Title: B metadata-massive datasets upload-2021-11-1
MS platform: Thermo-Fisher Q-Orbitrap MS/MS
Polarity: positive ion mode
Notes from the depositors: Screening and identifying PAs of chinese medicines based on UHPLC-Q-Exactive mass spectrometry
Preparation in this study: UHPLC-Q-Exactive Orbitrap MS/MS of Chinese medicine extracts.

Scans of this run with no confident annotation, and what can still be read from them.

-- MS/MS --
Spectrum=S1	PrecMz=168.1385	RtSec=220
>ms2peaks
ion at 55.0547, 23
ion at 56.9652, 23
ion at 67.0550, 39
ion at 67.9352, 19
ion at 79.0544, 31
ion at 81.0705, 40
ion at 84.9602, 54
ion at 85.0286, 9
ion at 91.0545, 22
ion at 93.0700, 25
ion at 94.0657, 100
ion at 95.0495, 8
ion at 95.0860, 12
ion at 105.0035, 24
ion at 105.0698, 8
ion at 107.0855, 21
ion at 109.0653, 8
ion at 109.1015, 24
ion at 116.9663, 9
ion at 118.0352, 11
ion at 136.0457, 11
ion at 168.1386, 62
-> C10H18NO+; most likely C10H17NO as [M+H]+. No structure assigned. Confidence 0.76.
Assigned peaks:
- 55.0547 C4H7+
- 67.0550 C5H7+
- 79.0544 C6H7+
- 81.0705 C6H9+
- 91.0545 C7H7+
- 93.0700 C7H9+
- 94.0657 C6H8N+
- 95.0495 C6H7O+
- 95.0860 C7H11+
- 105.0698 C8H9+
- 107.0855 C8H11+
- 109.0653 C7H9O+
- 109.1015 C8H13+
- 168.1386 C10H18NO+ precursor
Ranked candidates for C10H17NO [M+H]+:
- CC12CC(CC1=NO)C(C)(C)C2 14%
- 3-pinanone oxime, CC1C(=NO)CC2CC1C2(C)C 10%
- Buccoxime, CC12CCCC(C)(CC1)C2=NO 6%
- CC12CCC(C1)C(C)(C)C2=NO 5%
- other 65%

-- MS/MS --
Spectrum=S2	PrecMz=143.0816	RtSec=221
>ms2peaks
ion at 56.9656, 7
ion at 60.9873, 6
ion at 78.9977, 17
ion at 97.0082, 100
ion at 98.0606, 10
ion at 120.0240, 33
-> Best ion formula, uncertain: C6H11N2O2+. Much of the strong signal is not assigned to this ion.

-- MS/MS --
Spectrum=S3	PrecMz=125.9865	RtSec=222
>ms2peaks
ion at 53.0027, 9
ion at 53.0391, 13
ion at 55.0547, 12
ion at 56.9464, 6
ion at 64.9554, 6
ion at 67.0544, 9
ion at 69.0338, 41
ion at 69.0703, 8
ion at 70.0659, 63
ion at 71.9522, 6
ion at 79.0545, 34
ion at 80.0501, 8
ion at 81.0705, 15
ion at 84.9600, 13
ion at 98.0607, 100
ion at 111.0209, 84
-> No annotation.

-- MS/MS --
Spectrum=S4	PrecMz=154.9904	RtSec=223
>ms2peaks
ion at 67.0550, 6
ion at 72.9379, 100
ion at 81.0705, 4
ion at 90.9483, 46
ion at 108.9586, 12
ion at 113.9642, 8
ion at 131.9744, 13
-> Reads as iron adduct ion (FeC4H7N2O+). Confidence 0.97.

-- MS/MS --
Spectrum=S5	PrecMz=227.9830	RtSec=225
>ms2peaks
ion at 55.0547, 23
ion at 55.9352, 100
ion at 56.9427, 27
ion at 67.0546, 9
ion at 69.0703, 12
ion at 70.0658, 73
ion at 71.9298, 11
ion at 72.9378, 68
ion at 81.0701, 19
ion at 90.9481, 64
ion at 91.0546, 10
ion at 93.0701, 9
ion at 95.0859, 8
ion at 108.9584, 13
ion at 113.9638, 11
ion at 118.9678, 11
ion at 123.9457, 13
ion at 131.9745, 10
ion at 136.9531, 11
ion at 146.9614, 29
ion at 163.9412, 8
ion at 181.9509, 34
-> Reads as inorganic or metal-containing ion. Confidence 0.80.

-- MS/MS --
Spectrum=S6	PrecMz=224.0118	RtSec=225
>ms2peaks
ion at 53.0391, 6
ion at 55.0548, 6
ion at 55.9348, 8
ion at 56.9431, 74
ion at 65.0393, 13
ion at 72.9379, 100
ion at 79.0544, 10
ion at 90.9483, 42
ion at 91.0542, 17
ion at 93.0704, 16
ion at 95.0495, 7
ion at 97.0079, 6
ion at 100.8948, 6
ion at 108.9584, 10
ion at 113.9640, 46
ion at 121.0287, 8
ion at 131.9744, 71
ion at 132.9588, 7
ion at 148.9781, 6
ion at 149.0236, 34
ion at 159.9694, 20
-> Reads as inorganic or metal-containing ion. Confidence 0.80.

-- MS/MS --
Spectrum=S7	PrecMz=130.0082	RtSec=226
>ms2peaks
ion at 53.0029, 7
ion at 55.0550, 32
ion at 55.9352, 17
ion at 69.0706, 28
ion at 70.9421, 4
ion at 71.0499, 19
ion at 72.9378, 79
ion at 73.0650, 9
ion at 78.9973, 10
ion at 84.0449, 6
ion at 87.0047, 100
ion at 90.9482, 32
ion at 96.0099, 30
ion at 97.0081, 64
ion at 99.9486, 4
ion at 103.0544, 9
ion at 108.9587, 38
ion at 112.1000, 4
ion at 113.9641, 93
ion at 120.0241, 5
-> Unassigned.

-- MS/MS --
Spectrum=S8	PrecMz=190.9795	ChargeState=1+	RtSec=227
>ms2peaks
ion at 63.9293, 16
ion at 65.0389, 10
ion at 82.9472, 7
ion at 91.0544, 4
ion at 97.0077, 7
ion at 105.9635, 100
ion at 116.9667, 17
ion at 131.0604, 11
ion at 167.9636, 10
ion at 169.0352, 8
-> Reads as calcium adduct ion (CaC3H7N2O3S+). Confidence 0.53.

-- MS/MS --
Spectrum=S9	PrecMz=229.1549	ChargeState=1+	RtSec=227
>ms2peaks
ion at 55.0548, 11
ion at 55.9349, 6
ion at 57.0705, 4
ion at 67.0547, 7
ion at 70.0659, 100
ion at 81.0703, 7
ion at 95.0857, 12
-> C11H21N2O3+; most likely C11H20N2O3 as [M+H]+. No structure assigned. Confidence 0.76.
Assigned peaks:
- 55.0548 C4H7+
- 57.0705 C4H9+
- 67.0547 C5H7+
- 70.0659 C4H8N+
- 81.0703 C6H9+
- 95.0857 C7H11+

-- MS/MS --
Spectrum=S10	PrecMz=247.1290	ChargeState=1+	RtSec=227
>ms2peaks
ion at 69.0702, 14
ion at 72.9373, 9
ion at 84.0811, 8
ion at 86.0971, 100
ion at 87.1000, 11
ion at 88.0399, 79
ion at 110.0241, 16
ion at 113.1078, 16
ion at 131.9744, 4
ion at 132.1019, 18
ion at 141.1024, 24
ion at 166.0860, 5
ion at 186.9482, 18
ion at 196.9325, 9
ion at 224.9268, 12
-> Likely aspartylleucine, CC(C)CC(NC(=O)C(N)CC(=O)O)C(=O)O or a close isomer (C10H18N2O5, [M+H]+). Confidence 0.88.
Assigned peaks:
- 69.0702 C5H9+
- 84.0811 C5H10N+
- 86.0971 C5H12N+
- 88.0399 C3H6NO2+
- 110.0241 C5H4NO2+
- 113.1078 C6H13N2+
- 132.1019 C6H14NO2+
- 141.1024 C7H13N2O+
- 166.0860 C9H12NO2+
Ranked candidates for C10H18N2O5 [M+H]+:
- aspartylleucine, CC(C)CC(NC(=O)C(N)CC(=O)O)C(=O)O 30%
- Asp-Ile, CCC(C)C(NC(=O)C(N)CC(=O)O)C(=O)O 8%
- other 62%

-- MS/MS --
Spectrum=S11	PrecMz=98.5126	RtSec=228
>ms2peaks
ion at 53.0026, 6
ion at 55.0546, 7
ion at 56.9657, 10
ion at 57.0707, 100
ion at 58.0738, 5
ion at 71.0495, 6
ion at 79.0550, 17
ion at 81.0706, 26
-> Not annotated.

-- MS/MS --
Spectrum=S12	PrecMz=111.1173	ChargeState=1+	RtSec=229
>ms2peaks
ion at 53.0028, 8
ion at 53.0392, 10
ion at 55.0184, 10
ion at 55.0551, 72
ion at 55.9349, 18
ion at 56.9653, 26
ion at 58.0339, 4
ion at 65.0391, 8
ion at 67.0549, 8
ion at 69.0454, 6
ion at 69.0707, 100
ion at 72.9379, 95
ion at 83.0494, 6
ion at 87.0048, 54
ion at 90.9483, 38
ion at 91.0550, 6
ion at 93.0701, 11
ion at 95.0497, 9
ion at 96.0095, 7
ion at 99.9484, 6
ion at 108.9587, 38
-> Composition C8H15+; not identified further. Much of the strong signal is not assigned to this ion.

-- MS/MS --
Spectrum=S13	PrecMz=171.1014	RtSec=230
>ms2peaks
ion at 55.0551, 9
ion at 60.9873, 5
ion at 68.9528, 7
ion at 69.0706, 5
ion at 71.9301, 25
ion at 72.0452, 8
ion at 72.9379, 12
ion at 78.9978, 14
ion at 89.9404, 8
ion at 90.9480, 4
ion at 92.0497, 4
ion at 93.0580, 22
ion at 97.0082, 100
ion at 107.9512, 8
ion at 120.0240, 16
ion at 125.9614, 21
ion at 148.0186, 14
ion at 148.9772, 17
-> Best ion formula, uncertain: C9H15O3+. This spectrum alone may not be enough to confirm it. Much of the strong signal is not assigned to this ion.

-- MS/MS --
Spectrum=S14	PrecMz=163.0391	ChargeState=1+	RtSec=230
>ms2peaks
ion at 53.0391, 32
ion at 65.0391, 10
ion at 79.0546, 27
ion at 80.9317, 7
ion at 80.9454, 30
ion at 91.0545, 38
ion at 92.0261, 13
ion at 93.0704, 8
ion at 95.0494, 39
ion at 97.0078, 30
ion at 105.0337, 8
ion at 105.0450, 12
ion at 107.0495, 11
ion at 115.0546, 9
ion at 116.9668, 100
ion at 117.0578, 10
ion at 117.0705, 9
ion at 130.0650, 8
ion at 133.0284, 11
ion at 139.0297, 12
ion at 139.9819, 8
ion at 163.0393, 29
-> C9H7O3+; most likely C9H6O3 as [M+H]+. No structure assigned.

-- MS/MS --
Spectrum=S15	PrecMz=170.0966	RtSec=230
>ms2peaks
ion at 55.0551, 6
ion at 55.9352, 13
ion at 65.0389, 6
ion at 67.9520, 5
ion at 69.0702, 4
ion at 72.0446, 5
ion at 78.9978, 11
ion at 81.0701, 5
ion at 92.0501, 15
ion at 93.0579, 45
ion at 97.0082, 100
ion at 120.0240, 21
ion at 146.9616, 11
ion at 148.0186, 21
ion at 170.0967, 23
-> Composition C12H12N+; not identified further.

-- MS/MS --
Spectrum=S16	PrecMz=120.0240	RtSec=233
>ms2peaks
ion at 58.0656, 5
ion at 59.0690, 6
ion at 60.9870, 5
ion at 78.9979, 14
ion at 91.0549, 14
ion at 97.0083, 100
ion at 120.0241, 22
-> Not annotated.

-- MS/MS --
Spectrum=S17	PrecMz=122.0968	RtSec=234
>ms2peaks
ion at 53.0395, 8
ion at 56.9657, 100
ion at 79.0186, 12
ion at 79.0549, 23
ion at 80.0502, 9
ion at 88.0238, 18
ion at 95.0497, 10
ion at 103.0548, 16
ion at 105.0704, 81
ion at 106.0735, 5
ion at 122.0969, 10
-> Composition C8H12N+; not identified further. This scan alone may not settle the call. Much of the strong signal is not assigned to this ion.

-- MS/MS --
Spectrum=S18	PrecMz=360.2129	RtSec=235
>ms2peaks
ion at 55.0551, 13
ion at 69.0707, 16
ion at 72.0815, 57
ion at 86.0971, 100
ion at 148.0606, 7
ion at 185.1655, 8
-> [M+H]+ of C16H29N3O6; a weak lead is Ile-Val-Glu, CCC(C)C(N)C(=O)NC(C(=O)NC(CCC(=O)O)C(=O)O)C(C)C or something close to it. Likely class: Polypeptides. Confidence 0.52.
Assigned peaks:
- 55.0551 C4H7+
- 69.0707 C5H9+
- 72.0815 C4H10N+
- 86.0971 C5H12N+
- 148.0606 C5H10NO4+
- 185.1655 C10H21N2O+
Ranked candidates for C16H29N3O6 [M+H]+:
- Ile-Val-Glu, CCC(C)C(N)C(=O)NC(C(=O)NC(CCC(=O)O)C(=O)O)C(C)C 29%
- Leu-Val-Glu, CC(C)CC(N)C(=O)NC(C(=O)NC(CCC(=O)O)C(=O)O)C(C)C 6%
- Val-Ile-Glu, CCC(C)C(NC(=O)C(N)C(C)C)C(=O)NC(CCC(=O)O)C(=O)O 4%
- other 61%

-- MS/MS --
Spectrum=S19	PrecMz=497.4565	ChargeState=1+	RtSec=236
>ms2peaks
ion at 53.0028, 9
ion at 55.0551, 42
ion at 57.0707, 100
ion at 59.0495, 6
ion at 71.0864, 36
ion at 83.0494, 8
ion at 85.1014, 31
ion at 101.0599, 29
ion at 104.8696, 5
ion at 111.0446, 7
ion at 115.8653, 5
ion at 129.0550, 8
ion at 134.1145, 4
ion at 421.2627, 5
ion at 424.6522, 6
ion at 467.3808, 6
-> Best ion formula, uncertain: C31H61O4+. Likely class: Fatty Acyls. Confidence 0.81.
Assigned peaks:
- 53.0028 C3HO+
- 55.0551 C4H7+
- 57.0707 C4H9+
- 59.0495 C3H7O+
- 71.0864 C5H11+
- 83.0494 C5H7O+
- 85.1014 C6H13+
- 101.0599 C5H9O2+
- 111.0446 C6H7O2+
- 129.0550 C6H9O3+

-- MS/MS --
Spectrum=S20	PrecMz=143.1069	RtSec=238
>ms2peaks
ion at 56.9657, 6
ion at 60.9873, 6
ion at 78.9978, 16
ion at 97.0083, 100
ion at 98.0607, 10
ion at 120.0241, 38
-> Best ion formula, uncertain: C8H15O2+. This spectrum alone may not be enough to confirm it. Much of the strong signal is not assigned to this ion.

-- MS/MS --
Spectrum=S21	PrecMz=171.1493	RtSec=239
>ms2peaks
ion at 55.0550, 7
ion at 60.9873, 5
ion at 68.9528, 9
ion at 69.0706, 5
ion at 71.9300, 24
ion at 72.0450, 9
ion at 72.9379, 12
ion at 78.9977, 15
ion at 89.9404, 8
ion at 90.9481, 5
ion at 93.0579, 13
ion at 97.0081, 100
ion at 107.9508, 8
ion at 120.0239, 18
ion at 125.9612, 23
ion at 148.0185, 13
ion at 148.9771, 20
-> Best ion formula, uncertain: C9H19N2O+. This spectrum alone may not be enough to confirm it. Much of the strong signal is not assigned to this ion.

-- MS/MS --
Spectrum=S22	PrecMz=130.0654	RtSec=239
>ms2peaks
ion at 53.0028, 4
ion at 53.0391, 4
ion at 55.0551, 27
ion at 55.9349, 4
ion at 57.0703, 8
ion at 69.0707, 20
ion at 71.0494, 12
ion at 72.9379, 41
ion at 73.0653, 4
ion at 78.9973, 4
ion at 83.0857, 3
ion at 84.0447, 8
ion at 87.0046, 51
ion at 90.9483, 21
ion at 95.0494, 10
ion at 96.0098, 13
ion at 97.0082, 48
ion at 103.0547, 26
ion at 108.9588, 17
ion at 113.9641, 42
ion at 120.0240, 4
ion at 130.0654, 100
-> Best ion formula, uncertain: C9H8N+. This spectrum alone may not be enough to confirm it. Much of the strong signal is not assigned to this ion.
